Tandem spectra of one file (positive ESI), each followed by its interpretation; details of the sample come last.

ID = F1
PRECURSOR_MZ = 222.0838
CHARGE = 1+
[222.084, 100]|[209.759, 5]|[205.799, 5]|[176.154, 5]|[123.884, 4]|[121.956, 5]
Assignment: Composition C8H13N3NaO3+; not identified further. This ion alone may not settle the call. RT = 263 s Energy setting: 35.

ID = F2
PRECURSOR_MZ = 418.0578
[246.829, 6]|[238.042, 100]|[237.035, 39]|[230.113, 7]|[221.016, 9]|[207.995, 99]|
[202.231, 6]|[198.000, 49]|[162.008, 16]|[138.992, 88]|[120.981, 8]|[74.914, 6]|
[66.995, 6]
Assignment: Reads as metal adduct ion. RT = 264 s Energy setting: 35.

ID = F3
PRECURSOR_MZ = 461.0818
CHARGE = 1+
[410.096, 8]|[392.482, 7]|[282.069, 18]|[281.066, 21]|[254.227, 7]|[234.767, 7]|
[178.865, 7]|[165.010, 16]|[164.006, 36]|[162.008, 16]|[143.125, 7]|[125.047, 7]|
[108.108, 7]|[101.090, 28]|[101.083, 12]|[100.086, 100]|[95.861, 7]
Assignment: Tentative formulas, best first: C17H19N4NaO8P+ (64% of fragment height). RT = 264 s Energy setting: 35.

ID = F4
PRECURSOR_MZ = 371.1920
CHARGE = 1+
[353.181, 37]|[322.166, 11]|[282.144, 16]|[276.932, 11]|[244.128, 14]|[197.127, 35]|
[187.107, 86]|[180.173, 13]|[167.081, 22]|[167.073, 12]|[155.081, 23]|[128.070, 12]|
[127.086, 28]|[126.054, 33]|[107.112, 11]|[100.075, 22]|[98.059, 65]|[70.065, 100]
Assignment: Neutral losses: H2O to 353.181. RT = 264 s Energy setting: 35.

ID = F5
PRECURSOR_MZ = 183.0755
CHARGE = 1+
[70.065, 100] C4H8N+|[68.049, 4] C4H6N+|[58.028, 2]
Assignment: Ion C8H11N2O3+, likely [M+H]+ of C8H10N2O3; structure open. RT = 265 s Energy setting: 35.

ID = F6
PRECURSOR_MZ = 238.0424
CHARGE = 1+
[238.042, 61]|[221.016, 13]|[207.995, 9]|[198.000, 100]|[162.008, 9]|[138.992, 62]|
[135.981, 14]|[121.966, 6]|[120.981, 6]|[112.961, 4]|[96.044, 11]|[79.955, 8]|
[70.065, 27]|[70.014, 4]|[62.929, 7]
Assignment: Neutral losses: NH3 to 221.016. RT = 267 s Energy setting: 35.

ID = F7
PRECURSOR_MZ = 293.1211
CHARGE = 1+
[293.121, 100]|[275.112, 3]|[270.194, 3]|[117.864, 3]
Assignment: Composition C11H18N4NaO4+; not identified further. This ion alone may not settle the call. RT = 267 s Energy setting: 35.

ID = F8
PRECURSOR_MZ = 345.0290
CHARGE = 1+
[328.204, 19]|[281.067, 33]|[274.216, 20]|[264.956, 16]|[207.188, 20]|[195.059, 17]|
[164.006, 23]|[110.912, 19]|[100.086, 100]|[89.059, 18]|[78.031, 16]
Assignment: Not annotated. RT = 267 s Energy setting: 35.

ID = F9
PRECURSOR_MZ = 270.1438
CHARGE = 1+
[243.788, 68]|[130.074, 64]|[114.054, 57] C5H8NO2+|[82.052, 53]|[70.065, 100] C4H8N+
Assignment: Best ion formula, uncertain: C12H20N3O4+. RT = 267 s Energy setting: 35.
Structure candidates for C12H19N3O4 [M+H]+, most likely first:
Pro-Pro-Gly, O=C(O)CNC(=O)C1CCCN1C(=O)C1CCCN1: 0.28
Gly-Pro-Pro, NCC(=O)N1CCCC1C(=O)N1CCCC1C(=O)O: 0.03
other: 0.69

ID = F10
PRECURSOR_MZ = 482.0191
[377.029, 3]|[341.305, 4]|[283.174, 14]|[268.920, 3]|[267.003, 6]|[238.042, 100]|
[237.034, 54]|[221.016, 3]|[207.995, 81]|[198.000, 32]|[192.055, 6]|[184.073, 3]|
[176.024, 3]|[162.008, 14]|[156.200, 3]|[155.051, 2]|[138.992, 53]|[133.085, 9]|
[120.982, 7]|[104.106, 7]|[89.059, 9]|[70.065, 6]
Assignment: Unknown. RT = 268 s Energy setting: 35.

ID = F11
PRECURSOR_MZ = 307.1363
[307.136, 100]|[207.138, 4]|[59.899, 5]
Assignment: Best ion formula, uncertain: C12H20N4NaO4+. A better scan would help confirm this. RT = 268 s Energy setting: 35.

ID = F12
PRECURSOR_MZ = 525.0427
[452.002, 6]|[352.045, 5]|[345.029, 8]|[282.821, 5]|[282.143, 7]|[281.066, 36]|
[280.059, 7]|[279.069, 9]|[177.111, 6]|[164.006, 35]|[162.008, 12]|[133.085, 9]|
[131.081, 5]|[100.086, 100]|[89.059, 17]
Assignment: Unknown. RT = 269 s Energy setting: 35.

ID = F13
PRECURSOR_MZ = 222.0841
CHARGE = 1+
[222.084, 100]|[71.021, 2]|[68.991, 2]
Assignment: Composition C8H13N3NaO3+; not identified further. This ion alone may not settle the call. RT = 269 s Energy setting: 35.

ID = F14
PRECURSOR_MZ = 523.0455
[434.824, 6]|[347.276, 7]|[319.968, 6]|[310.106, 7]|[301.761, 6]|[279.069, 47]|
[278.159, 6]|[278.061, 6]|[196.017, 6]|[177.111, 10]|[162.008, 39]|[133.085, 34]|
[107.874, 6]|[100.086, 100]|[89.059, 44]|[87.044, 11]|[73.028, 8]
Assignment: No annotation. The spectrum may be mixed. RT = 270 s Energy setting: 35.

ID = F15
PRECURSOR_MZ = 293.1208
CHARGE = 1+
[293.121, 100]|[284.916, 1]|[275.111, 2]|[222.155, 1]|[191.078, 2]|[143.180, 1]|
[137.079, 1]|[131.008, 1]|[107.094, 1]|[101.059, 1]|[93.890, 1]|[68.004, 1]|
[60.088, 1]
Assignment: Composition C11H18N4NaO4+; not identified further. This ion alone may not settle the call. RT = 271 s Energy setting: 35.

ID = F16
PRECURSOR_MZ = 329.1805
[284.159, 4]|[268.262, 11]|[255.132, 10] C12H19N2O4+ (loss of C2H6N2O)|[188.102, 56] C7H14N3O3+|[171.076, 17] C7H11N2O3+|[166.960, 4]|
[143.081, 15] C6H11N2O2+|[98.984, 61]|[86.096, 12] C5H12N+|[86.059, 93] C4H8NO+|[70.991, 4]|[70.065, 9] C4H8N+|
[59.060, 100] C2H7N2+
Assignment: Best ion formula, uncertain: C14H25N4O5+. The spectrum may be mixed. RT = 272 s Energy setting: 35.

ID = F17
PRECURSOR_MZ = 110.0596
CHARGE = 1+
[110.059, 100] C6H8NO+ (precursor)|[82.065, 3] C5H8N+ (loss of CO)|[67.041, 3]|[67.017, 3] C4H3O+ (loss of C2H5N)|[55.045, 3]
Assignment: Ion C6H8NO+, likely [M+H]+ of C6H7NO; structure open. RT = 273 s Energy setting: 35.
Structure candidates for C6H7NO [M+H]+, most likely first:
Cn1cccc1C=O: 0.37
other: 0.63

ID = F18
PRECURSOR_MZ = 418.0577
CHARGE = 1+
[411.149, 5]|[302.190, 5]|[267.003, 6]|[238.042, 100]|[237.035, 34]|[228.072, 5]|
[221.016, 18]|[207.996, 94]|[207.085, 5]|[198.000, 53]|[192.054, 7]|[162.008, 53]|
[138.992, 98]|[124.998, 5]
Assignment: Reads as metal adduct ion. RT = 273 s Energy setting: 35.

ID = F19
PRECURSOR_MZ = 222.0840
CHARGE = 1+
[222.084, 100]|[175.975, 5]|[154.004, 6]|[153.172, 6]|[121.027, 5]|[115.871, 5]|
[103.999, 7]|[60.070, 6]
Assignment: Composition C8H13N3NaO3+; not identified further. This ion alone may not settle the call. RT = 273 s Energy setting: 35.

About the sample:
Organism: Homo sapiens
Mass spectrometer: Obitrap ID-X Tribrid
Method: HILIC, positive ESI, metabolomics
Material: tibial bone
Time: 2-10 days (fresh, pre-placement)
Decomposition stage: Fresh
Clinical group: deceased body donor
Study: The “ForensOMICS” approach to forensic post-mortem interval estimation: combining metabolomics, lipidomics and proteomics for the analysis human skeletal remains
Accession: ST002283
